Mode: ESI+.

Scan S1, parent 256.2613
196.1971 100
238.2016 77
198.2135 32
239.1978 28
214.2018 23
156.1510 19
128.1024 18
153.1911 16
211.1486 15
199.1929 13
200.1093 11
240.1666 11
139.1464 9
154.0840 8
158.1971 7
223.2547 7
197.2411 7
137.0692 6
Best ion formula, uncertain: C16H34NO+. Some main peaks are unassigned, so the spectrum may be mixed. RT 78.7 min.

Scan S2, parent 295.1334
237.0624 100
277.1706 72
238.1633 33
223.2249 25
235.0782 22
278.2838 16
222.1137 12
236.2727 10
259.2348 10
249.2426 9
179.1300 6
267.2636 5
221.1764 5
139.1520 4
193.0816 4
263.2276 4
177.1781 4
Reads as siloxane background ion. This scan alone may not settle the call. RT 78.8 min.

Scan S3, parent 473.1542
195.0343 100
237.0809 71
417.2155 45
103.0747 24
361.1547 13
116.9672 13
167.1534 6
The ion at 237.0809 would be the monomer if this is a proton-bound dimer. Small ions: 167.1534 C10H19N2+, 103.0747 C5H11O2+. Formula: undetermined. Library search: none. RT 78.9 min.

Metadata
Sample origin: Mus musculus
Preparation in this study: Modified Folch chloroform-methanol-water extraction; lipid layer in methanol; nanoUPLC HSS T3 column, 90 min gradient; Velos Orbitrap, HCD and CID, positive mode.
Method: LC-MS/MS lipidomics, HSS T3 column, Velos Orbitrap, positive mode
Strain: C57BL/6J
Material: lung
Project: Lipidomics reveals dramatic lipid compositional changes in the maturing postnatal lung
Tags: lipidomics, metabolomics, lung, development, proteomics
